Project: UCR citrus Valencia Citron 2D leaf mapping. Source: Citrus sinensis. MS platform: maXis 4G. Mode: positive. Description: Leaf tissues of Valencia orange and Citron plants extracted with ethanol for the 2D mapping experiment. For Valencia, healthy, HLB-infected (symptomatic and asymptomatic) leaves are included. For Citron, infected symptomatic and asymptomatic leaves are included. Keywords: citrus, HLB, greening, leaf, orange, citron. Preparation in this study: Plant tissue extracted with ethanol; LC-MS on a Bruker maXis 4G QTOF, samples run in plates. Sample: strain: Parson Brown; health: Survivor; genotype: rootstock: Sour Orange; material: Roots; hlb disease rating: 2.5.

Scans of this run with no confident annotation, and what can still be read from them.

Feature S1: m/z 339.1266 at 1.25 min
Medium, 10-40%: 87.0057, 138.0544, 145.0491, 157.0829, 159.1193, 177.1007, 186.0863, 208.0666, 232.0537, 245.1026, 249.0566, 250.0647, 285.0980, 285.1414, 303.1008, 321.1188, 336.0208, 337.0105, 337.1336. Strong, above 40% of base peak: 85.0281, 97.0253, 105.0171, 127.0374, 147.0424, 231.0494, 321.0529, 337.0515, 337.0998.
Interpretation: Best ion formula, uncertain: C13H23O10+.

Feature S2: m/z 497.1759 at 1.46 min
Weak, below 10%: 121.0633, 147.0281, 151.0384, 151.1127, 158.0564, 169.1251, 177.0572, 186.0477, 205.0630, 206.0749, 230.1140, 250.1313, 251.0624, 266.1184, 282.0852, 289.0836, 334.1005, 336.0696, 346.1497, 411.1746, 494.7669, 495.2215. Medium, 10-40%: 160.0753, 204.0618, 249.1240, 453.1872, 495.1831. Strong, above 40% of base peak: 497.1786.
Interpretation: Losses from the precursor: CO2 to 453.1872, C3H2O3 to 411.1746.

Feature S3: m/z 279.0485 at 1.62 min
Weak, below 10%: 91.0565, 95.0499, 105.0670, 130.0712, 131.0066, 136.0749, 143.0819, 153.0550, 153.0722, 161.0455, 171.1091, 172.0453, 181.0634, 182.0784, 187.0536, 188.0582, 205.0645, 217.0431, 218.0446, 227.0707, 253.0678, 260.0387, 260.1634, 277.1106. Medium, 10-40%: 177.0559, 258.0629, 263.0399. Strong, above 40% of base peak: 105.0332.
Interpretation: Candidate ion formulas, none certain: C8H12ClN4O5+ (score 0.21, explains 46%).

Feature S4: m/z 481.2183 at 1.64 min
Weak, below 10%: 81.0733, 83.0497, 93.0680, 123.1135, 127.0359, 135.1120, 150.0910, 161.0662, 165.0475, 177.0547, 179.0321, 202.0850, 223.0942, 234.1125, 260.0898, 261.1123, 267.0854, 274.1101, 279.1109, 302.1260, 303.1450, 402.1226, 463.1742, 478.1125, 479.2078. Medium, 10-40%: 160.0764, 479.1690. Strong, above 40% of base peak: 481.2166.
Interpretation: Small ions: 150.0910 C9H12NO+, 83.0497 C5H7O+.

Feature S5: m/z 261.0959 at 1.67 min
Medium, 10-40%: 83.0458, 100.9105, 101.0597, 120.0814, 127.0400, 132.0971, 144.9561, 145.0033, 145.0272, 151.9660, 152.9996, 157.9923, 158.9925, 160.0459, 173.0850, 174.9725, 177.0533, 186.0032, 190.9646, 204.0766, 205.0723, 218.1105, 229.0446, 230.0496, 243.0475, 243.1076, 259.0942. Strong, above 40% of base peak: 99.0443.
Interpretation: Losses from the precursor: C6H10O5 to 99.0443. Small ions: 99.0443 C5H7O2+.

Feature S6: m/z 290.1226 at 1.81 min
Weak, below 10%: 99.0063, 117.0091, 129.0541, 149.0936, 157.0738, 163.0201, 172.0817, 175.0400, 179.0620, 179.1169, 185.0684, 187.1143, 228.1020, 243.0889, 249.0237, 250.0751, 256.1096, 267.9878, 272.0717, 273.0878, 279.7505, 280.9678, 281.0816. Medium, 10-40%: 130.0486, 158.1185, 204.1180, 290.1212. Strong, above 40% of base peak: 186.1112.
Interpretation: Best ion formula, uncertain: C12H20NO7+. (p = 0.58).
Peaks:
  99.0063 C4H3O3+
  130.0486 C5H8NO3+
  149.0936 C10H13O+
  186.1112 C9H16NO3+
  290.1212 C12H20NO7+ (precursor)

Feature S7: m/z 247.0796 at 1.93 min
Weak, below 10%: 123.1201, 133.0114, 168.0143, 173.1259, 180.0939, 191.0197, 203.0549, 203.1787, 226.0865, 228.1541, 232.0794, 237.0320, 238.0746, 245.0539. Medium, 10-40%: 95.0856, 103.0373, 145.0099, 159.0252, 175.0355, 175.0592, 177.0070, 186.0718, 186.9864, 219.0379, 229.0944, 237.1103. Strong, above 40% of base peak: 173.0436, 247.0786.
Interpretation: Small ions: 103.0373 C4H7O3+, 95.0856 C7H11+.

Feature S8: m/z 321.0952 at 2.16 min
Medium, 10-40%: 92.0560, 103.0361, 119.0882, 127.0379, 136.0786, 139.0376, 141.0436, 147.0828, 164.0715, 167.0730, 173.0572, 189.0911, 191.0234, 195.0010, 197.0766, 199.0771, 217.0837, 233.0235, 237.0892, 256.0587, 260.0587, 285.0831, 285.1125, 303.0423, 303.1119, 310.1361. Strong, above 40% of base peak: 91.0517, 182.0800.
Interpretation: Composition C16H17O7+; not identified further. This ion alone may not settle the call. Some main peaks are unassigned, so the spectrum may be mixed.

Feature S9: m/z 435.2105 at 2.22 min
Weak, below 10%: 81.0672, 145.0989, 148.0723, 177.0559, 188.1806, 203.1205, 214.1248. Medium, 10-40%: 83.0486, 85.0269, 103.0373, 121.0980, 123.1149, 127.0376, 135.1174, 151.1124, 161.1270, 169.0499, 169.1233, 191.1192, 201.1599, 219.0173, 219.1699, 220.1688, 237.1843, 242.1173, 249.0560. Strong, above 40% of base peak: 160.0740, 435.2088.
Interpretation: Small ions: 103.0373 C4H7O3+.

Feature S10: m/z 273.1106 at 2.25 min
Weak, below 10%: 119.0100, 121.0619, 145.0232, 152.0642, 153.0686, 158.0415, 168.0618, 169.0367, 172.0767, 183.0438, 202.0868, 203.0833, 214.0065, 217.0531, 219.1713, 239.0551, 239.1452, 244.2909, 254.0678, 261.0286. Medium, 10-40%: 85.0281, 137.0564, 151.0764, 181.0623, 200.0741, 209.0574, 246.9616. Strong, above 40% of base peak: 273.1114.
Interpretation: Best ion formula, uncertain: C16H17O4+. This scan alone may not settle the call.

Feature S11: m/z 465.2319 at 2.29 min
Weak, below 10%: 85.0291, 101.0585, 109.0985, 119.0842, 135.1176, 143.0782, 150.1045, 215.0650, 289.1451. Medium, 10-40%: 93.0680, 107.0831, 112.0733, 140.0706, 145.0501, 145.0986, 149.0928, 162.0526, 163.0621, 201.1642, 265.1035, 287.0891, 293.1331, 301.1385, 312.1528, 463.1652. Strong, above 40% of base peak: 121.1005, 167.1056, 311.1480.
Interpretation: Best ion formula, uncertain: C21H37O11+. This scan alone may not settle the call.

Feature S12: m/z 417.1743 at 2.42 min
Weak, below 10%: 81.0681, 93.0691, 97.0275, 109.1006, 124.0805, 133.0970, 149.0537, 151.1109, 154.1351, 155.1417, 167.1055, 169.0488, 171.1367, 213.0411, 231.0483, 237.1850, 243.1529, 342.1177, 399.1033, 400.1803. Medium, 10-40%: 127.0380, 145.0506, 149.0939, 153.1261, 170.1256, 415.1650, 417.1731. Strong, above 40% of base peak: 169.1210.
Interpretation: Best ion formula, uncertain: C19H29O10+. (p = 0.60).
Peaks:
  81.0681 C6H9+
  93.0691 C7H9+
  97.0275 C5H5O2+
  109.1006 C8H13+
  127.0380 C6H7O3+
  149.0939 C10H13O+
  151.1109 C10H15O+
  153.1261 C10H17O+
  155.1417 C10H19O+
  167.1055 C10H15O2+
  169.0488 C8H9O4+
  169.1210 C10H17O2+
  171.1367 C10H19O2+
  231.0483 C9H11O7+
  237.1850 C15H25O2+
  417.1731 C19H29O10+ (precursor)

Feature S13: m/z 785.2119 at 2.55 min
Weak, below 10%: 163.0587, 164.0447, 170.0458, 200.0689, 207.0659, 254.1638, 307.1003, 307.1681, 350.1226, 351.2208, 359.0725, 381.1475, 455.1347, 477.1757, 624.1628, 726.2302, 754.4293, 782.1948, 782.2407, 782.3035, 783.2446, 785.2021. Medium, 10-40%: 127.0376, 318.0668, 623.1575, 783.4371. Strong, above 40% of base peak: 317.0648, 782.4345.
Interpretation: Best ion formula, uncertain: C34H41O21+. Some main peaks are unassigned, so the spectrum may be mixed.

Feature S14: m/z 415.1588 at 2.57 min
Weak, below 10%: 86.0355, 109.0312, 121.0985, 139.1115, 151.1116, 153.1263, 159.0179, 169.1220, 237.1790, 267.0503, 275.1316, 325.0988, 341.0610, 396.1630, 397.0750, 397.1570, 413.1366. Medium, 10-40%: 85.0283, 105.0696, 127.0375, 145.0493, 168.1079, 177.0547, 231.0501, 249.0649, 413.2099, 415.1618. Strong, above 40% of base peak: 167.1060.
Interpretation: Best ion formula, uncertain: C19H27O10+. (p = 0.58).
Peaks:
  85.0283 C4H5O2+
  105.0696 C8H9+
  127.0375 C6H7O3+
  139.1115 C9H15O+
  145.0493 C6H9O4+
  151.1116 C10H15O+
  153.1263 C10H17O+
  167.1060 C10H15O2+
  169.1220 C10H17O2+
  177.0547 C10H9O3+

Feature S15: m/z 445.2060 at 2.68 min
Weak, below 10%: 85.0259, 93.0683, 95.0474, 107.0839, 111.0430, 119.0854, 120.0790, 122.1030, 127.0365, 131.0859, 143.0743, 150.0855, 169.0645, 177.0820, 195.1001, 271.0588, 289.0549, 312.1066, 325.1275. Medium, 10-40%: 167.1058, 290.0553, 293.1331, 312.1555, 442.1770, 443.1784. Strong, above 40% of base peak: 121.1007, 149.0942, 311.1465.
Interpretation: Best ion formula, uncertain: C21H33O10+. (p = 0.62).
Peaks:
  93.0683 C7H9+
  95.0474 C6H7O+
  107.0839 C8H11+
  111.0430 C6H7O2+
  119.0854 C9H11+
  121.1007 C9H13+
  127.0365 C6H7O3+
  149.0942 C10H13O+
  167.1058 C10H15O2+
  169.0645 C12H9O+
  195.1001 C11H15O3+
  289.0549 C11H13O9+
  293.1331 C16H21O5+
  311.1465 C16H23O6+
  325.1275 C16H21O7+

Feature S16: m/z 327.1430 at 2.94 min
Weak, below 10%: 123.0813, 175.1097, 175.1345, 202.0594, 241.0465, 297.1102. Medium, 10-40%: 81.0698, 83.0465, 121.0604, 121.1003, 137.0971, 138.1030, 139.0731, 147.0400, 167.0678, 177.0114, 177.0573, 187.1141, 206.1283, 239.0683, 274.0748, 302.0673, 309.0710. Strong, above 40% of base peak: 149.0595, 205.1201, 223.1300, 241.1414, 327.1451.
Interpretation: Losses from the precursor: C3H2O3 to 241.1414. Small ions: 121.1003 C9H13+, 81.0698 C6H9+. Candidate ion formulas, none certain: C17H19N4O3+ (score 0.27, explains 78%).

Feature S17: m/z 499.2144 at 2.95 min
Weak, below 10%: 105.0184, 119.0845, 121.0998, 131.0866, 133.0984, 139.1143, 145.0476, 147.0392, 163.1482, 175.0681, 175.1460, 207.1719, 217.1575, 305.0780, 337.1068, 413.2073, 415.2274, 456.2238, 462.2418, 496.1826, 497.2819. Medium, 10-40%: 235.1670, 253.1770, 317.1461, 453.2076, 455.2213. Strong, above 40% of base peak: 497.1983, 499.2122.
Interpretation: Losses from the precursor: CO2 to 455.2213, CH2O2 to 453.2076. Small ions: 119.0845 C9H11+.

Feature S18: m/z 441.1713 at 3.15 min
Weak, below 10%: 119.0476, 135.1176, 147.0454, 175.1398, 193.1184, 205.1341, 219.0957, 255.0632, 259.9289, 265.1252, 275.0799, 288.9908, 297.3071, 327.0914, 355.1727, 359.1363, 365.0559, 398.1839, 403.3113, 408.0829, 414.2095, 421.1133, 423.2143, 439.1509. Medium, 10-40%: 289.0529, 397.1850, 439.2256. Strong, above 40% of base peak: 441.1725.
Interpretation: Best ion formula, uncertain: C19H30NaO10+.

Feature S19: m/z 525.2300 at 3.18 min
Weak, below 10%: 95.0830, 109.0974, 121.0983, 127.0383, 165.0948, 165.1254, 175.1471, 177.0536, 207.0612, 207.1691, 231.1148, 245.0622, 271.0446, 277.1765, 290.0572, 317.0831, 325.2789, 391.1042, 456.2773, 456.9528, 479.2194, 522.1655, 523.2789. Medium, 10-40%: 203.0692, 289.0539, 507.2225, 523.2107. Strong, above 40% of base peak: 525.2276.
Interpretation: Losses from the precursor: CH2O2 to 479.2194. Candidate ion formulas, none certain: C23H39N2NaO8P+ (score 0.28, explains 84%).
